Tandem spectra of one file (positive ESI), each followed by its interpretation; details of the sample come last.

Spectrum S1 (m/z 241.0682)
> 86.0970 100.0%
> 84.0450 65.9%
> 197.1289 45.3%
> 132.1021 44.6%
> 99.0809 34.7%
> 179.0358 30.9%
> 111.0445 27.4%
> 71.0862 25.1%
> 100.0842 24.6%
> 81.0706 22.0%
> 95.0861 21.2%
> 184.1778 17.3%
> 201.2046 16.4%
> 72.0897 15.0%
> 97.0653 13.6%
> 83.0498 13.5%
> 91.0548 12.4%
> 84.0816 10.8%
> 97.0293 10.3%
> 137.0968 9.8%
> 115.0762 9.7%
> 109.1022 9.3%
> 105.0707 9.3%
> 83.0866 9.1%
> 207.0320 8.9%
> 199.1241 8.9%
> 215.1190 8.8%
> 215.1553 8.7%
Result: By mass alone: 111.0445 C6H7O2+, 99.0809 C6H11O+, 97.0653 C6H9O+, 91.0548 C7H7+, 83.0498 C5H7O+, 81.0706 C6H9+, 71.0862 C5H11+. No confident formula. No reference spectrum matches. It comes off at 531 s.

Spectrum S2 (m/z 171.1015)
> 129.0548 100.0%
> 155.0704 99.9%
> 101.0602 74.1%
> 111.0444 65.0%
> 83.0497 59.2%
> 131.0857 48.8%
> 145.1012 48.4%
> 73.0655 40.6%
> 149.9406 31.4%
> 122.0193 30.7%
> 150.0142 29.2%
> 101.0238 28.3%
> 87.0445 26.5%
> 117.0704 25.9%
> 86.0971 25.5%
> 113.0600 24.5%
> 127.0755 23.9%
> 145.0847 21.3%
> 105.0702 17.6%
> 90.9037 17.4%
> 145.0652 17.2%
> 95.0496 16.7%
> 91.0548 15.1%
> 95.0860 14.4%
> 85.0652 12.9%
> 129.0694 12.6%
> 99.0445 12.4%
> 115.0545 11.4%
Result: Precursor loses C3H6 to 129.0548, 3 H2O to 117.0704. By mass alone: 155.0704 C8H11O3+, 129.0548 C6H9O3+, 127.0755 C7H11O2+, 113.0600 C6H9O2+, 111.0444 C6H7O2+, 105.0702 C8H9+, 101.0602 C5H9O2+, 101.0238 C4H5O3+, 99.0445 C5H7O2+, 95.0860 C7H11+, 95.0496 C6H7O+, 87.0445 C4H7O2+, 85.0652 C5H9O+, 83.0497 C5H7O+. No confident formula. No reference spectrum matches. It comes off at 532 s.

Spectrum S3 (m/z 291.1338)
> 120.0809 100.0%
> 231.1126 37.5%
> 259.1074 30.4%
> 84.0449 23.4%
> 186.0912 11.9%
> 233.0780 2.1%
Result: Tentatively COC(=O)CCC1NC(=O)C(Cc2ccccc2)NC1=O or a related isomer (C15H18N2O4, [M+H]+). Class: Carboxylic acids and derivatives. It comes off at 523 s.
Possible structures for C15H18N2O4 [M+H]+ (probability): COC(=O)CCC1NC(=O)C(Cc2ccccc2)NC1=O: 0.66; other: 0.34
Peaks: 84.0449 C4H6NO+; 120.0809 C8H10N+; 186.0912 C12H12NO+; 231.1126 C13H15N2O2+ (C2H4O2 lost); 259.1074 C14H15N2O3+ (CH4O lost)

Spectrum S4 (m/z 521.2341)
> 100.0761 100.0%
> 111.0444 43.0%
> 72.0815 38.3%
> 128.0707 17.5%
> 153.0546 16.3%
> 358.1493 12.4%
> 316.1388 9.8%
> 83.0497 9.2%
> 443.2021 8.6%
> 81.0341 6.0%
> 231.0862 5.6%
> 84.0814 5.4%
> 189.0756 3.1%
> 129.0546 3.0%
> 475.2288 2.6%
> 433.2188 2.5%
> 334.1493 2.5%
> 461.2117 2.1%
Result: Ion C22H37N2O12+, likely [M+H]+ of C22H36N2O12; structure open. It comes off at 537 s.
Peaks: 72.0815 C4H10N+; 81.0341 C5H5O+; 83.0497 C5H7O+; 84.0814 C5H10N+; 100.0761 C5H10NO+; 111.0444 C6H7O2+; 128.0707 C6H10NO2+; 153.0546 C8H9O3+; 231.0862 C10H15O6+; 443.2021 C20H31N2O9+ (C2H6O3 lost)

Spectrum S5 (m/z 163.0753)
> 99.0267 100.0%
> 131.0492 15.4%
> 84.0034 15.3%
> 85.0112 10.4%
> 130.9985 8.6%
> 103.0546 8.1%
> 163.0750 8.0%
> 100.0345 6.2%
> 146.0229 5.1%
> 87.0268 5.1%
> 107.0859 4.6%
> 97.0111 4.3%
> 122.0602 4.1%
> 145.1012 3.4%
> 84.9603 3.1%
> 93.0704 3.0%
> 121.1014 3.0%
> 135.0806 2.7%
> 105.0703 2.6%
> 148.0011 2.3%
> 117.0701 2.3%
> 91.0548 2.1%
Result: Best ion formula, uncertain: C10H11O2+. Much of the strong signal is not assigned to this ion. It comes off at 527 s.

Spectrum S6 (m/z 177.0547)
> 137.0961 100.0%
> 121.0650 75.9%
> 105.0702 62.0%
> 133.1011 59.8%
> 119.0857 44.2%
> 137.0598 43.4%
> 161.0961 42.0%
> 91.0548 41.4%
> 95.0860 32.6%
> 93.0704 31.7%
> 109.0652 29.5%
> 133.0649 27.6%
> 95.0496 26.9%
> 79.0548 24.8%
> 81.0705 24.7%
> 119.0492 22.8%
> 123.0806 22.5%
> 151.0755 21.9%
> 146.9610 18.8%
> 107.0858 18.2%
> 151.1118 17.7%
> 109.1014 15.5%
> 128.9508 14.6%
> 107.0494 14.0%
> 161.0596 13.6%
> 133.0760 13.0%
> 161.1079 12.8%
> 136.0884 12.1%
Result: Ion formula C10H9O3+; adduct and structure open. It comes off at 522 s.

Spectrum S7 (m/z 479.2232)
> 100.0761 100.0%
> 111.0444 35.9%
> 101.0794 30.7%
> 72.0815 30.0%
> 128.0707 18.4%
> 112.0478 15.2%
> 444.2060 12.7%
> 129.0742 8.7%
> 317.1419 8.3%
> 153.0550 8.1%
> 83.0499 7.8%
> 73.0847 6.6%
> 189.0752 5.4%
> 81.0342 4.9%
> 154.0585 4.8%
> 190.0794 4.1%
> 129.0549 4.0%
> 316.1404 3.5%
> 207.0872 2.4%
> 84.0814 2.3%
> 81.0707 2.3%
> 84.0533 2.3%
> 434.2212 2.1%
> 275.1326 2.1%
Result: By mass alone: 153.0550 C8H9O3+, 128.0707 C6H10NO2+, 111.0444 C6H7O2+, 100.0761 C5H10NO+, 83.0499 C5H7O+, 72.0815 C4H10N+. No confident formula. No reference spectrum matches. It comes off at 527 s.

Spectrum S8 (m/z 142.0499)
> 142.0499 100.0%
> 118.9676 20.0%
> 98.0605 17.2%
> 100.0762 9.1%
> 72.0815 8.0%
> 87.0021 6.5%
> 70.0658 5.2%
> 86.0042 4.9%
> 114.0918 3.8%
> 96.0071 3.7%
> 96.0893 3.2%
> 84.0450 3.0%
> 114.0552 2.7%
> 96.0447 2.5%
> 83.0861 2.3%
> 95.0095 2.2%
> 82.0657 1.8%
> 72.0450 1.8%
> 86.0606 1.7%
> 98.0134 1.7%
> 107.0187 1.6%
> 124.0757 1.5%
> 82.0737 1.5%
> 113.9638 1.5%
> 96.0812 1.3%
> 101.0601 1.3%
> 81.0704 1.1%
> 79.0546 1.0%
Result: Best ion formula, uncertain: C6H8NO3+. May be an in-source fragment. It comes off at 529 s.

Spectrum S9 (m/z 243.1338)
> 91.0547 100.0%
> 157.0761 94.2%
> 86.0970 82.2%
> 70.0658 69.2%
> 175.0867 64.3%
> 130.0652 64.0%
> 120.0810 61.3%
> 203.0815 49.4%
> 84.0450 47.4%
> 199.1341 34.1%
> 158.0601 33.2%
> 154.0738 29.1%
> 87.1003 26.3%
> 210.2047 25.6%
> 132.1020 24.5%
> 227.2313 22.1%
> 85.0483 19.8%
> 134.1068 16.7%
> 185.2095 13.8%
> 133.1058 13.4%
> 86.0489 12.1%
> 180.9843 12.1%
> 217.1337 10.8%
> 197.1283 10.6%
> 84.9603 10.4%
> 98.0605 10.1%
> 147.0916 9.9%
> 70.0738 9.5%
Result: Ion C11H19N2O4+, likely [M+H]+ of C11H18N2O4; structure open. It comes off at 520 s.
Peaks: 70.0658 C4H8N+; 84.0450 C4H6NO+; 86.0970 C5H12N+; 91.0547 C7H7+; 98.0605 C5H8NO+; 120.0810 C8H10N+; 130.0652 C9H8N+; 132.1020 C6H14NO2+; 147.0916 C9H11N2+ (C2H8O4 lost); 154.0738 C7H10N2O2+•; 157.0761 C10H9N2+ (CH10O4 lost); 158.0601 C10H8NO+ (CH11NO3 lost); 175.0867 C10H11N2O+ (CH8O3 lost); 197.1283 C10H17N2O2+ (CH2O2 lost)

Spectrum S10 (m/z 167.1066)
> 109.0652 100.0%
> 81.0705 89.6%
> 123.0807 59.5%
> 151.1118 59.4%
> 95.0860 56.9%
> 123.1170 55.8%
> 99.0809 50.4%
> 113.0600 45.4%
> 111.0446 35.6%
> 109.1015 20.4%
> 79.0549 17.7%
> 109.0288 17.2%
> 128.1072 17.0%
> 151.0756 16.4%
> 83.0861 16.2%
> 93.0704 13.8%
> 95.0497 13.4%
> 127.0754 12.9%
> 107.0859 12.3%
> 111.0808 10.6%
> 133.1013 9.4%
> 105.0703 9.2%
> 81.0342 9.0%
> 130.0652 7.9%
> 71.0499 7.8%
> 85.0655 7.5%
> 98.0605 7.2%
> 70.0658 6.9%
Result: Ion C10H15O2+, likely [M+H]+ of C10H14O2; structure open. It comes off at 537 s.
Peaks: 71.0499 C4H7O+ (C6H8O lost); 79.0549 C6H7+ (C4H8O2 lost); 81.0342 C5H5O+ (C5H10O lost); 81.0705 C6H9+ (C4H6O2 lost); 83.0861 C6H11+ (C4H4O2 lost); 85.0655 C5H9O+ (C5H6O lost); 93.0704 C7H9+ (C3H6O2 lost); 95.0497 C6H7O+ (C4H8O lost); 95.0860 C7H11+ (C3H4O2 lost); 99.0809 C6H11O+ (C4H4O lost); 105.0703 C8H9+ (C2H6O2 lost); 107.0859 C8H11+ (C2H4O2 lost); 109.0288 C6H5O2+ (C4H10 lost); 109.0652 C7H9O+ (C3H6O lost); 109.1015 C8H13+ (C2H2O2 lost); 111.0446 C6H7O2+ (C4H8 lost); 111.0808 C7H11O+ (C3H4O lost); 113.0600 C6H9O2+ (C4H6 lost); 123.0807 C8H11O+ (C2H4O lost); 123.1170 C9H15+ (CO2 lost); 127.0754 C7H11O2+ (C3H4 lost); 151.0756 C9H11O2+ (CH4 lost)

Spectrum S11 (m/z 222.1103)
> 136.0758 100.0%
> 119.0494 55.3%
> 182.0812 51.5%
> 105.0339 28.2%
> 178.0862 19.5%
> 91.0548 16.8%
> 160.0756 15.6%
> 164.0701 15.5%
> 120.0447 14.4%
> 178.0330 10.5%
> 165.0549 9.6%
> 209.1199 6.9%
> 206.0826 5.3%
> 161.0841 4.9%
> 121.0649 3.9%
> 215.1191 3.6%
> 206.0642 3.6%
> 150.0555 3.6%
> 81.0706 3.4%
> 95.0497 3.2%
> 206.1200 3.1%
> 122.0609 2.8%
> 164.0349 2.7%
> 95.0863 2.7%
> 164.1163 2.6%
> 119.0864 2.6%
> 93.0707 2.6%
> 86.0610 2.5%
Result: Ion C10H17NNaO3+, likely [M+Na]+ of C10H17NO3; structure open. Another ion of the same compound would help confirm this. It comes off at 530 s.
Peaks: 91.0548 C7H7+; 105.0339 C7H5O+; 119.0494 C8H7O+; 120.0447 C7H6NO+; 136.0758 C8H10NO+ (C2H7NaO2 lost)

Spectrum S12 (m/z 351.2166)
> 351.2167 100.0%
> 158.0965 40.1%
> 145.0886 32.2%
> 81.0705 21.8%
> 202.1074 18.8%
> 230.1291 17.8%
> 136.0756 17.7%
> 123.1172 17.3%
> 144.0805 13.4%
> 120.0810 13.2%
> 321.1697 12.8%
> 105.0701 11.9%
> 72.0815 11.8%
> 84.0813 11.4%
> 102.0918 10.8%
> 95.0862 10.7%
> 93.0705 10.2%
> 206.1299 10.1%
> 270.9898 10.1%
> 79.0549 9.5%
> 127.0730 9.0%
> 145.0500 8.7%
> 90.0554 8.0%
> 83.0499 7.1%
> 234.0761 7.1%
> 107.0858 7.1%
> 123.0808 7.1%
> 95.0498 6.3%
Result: By mass alone: 158.0965 C11H12N+, 145.0500 C6H9O4+, 136.0756 C8H10NO+, 123.1172 C9H15+, 123.0808 C8H11O+, 120.0810 C8H10N+, 107.0858 C8H11+, 105.0701 C8H9+, 102.0918 C5H12NO+, 95.0862 C7H11+, 95.0498 C6H7O+, 93.0705 C7H9+, 90.0554 C3H8NO2+, 84.0813 C5H10N+, 81.0705 C6H9+, 79.0549 C6H7+, 72.0815 C4H10N+. Often a marker: 136.0756 (tyrosine immonium), 120.0810 (phenylalanine immonium), 84.0813 (lysine or pipecolate immonium); isomers are possible. No confident formula. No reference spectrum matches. It comes off at 539 s.

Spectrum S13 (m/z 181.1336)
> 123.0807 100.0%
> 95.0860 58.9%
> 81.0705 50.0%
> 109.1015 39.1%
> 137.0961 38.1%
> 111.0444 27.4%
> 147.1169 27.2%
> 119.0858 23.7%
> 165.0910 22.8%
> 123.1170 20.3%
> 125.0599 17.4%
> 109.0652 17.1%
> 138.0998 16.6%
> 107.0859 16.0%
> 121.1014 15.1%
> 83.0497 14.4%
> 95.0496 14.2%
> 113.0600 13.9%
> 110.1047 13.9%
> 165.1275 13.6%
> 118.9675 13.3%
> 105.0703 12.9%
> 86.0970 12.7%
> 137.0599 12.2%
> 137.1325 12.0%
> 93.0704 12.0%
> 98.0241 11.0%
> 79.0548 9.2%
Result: Best ion formula, uncertain: C10H17N2O+. The call may need more than this one scan. It comes off at 530 s.
Peaks: 79.0548 C6H7+; 81.0705 C6H9+; 83.0497 C5H7O+ (C5H10N2 lost); 86.0970 C5H12N+ (C5H5NO lost); 93.0704 C7H9+ (C3H8N2O lost); 95.0496 C6H7O+ (C4H10N2 lost); 95.0860 C7H11+ (C3H6N2O lost); 105.0703 C8H9+ (C2H8N2O lost); 107.0859 C8H11+ (C2H6N2O lost); 109.0652 C7H9O+ (C3H8N2 lost); 109.1015 C8H13+ (C2H4N2O lost); 119.0858 C9H11+ (CH6N2O lost); 121.1014 C9H13+ (CH4N2O lost); 123.0807 C8H11O+ (C2H6N2 lost); 123.1170 C9H15+ (CH2N2O lost); 137.0961 C9H13O+ (CH4N2 lost)

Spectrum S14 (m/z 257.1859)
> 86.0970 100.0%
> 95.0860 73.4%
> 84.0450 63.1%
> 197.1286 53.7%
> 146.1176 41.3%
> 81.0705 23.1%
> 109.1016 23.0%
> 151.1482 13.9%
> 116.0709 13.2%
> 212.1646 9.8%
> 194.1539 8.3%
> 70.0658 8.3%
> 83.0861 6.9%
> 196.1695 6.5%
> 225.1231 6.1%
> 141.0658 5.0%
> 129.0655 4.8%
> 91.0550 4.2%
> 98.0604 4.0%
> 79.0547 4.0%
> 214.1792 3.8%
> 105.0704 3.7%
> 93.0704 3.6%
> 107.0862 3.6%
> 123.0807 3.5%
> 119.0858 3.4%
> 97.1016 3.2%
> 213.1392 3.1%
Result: Best ion formula, uncertain: C13H25N2O3+. It comes off at 536 s.
Peaks: 70.0658 C4H8N+; 79.0547 C6H7+; 81.0705 C6H9+; 83.0861 C6H11+; 84.0450 C4H6NO+; 86.0970 C5H12N+; 91.0550 C7H7+; 95.0860 C7H11+; 98.0604 C5H8NO+; 109.1016 C8H13+; 116.0709 C5H10NO2+; 129.0655 C5H9N2O2+; 141.0658 C6H9N2O2+; 146.1176 C7H16NO2+; 151.1482 C11H19+; 194.1539 C12H20NO+ (CH5NO2 lost); 196.1695 C12H22NO+ (CH3NO2 lost); 197.1286 C10H17N2O2+ (C3H8O lost); 212.1646 C12H22NO2+ (CH3NO lost)

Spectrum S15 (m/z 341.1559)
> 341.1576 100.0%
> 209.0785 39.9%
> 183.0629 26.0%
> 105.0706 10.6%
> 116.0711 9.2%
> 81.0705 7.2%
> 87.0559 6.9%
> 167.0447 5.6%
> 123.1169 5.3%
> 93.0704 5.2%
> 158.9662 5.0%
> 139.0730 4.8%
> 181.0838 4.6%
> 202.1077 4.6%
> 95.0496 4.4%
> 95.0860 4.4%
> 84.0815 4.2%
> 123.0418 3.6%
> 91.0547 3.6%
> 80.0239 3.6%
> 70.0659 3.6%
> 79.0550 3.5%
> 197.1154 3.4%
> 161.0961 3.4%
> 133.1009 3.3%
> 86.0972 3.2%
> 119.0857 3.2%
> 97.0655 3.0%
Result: By mass alone: 161.0961 C11H13O+, 123.1169 C9H15+, 119.0857 C9H11+, 116.0711 C5H10NO2+, 105.0706 C8H9+, 97.0655 C6H9O+, 95.0860 C7H11+, 95.0496 C6H7O+, 93.0704 C7H9+, 91.0547 C7H7+, 87.0559 C3H7N2O+, 84.0815 C5H10N+, 81.0705 C6H9+. No confident formula. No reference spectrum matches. It comes off at 533 s.

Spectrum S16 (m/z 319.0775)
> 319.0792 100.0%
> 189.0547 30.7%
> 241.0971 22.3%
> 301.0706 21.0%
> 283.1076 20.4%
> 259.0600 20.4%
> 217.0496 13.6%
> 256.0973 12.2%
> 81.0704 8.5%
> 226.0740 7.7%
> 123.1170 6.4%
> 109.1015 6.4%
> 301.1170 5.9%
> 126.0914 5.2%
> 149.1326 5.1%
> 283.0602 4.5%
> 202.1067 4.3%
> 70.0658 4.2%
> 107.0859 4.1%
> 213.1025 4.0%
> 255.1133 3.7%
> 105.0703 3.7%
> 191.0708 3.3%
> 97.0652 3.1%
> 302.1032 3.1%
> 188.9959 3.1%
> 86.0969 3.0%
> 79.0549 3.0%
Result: By mass alone: 109.1015 C8H13+, 107.0859 C8H11+, 105.0703 C8H9+, 97.0652 C6H9O+, 86.0969 C5H12N+, 81.0704 C6H9+, 79.0549 C6H7+. No confident formula. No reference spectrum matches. It comes off at 526 s.

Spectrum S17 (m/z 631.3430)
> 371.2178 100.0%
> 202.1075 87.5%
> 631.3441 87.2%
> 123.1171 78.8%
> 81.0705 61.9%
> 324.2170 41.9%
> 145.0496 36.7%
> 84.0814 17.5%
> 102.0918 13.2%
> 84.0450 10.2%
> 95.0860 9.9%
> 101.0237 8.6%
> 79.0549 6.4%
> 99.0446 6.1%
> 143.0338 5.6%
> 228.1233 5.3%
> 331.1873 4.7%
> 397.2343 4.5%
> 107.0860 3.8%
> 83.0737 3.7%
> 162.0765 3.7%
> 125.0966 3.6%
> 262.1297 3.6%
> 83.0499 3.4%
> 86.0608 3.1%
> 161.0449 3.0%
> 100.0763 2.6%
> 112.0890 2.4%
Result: By mass alone: 123.1171 C9H15+, 102.0918 C5H12NO+, 101.0237 C4H5O3+, 99.0446 C5H7O2+, 95.0860 C7H11+, 84.0814 C5H10N+, 84.0450 C4H6NO+, 81.0705 C6H9+, 79.0549 C6H7+. Often a marker: 84.0814 (lysine or pipecolate immonium); isomers are possible. Candidate ion formulas, none certain: C30H51N2O12+ (score 0.32, explains 100%). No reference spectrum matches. It comes off at 538 s.

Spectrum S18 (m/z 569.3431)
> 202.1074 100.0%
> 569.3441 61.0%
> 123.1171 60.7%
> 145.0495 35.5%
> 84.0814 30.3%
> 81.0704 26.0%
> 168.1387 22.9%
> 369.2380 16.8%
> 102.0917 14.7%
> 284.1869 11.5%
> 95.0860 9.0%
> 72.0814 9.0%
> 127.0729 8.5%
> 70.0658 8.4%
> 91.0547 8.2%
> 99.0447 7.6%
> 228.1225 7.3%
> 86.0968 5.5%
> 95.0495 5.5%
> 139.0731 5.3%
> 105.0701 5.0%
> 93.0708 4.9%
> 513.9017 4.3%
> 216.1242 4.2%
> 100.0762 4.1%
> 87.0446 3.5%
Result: By mass alone: 168.1387 C10H18NO+, 123.1171 C9H15+, 105.0701 C8H9+, 102.0917 C5H12NO+, 99.0447 C5H7O2+, 95.0860 C7H11+, 95.0495 C6H7O+, 91.0547 C7H7+, 86.0968 C5H12N+, 84.0814 C5H10N+, 81.0704 C6H9+, 72.0814 C4H10N+, 70.0658 C4H8N+. Often a marker: 84.0814 (lysine or pipecolate immonium); isomers are possible. No confident formula. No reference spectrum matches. It comes off at 524 s.

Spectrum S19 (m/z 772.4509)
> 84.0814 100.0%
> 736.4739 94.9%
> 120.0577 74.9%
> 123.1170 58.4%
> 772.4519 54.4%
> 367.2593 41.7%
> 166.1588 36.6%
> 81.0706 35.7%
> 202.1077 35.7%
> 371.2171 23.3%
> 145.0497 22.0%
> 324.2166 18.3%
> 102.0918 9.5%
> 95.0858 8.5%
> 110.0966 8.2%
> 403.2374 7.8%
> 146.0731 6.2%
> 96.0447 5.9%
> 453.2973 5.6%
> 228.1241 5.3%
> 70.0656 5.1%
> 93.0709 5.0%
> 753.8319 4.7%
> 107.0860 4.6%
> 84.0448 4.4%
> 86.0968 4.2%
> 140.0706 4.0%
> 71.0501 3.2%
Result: By mass alone: 145.0497 C6H9O4+, 123.1170 C9H15+, 110.0966 C7H12N+, 102.0918 C5H12NO+, 96.0447 C5H6NO+, 95.0858 C7H11+, 84.0814 C5H10N+, 70.0656 C4H8N+. Often a marker: 84.0814 (lysine or pipecolate immonium); isomers are possible. No confident formula. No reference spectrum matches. It comes off at 539 s.

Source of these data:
The study covers: Fungi, Bacteria, Eukaryota
Preparation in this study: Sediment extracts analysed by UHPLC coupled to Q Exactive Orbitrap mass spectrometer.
Method: UHPLC Q Exactive Orbitrap
Material: ocean sediment
Data set: Ocean Sediments
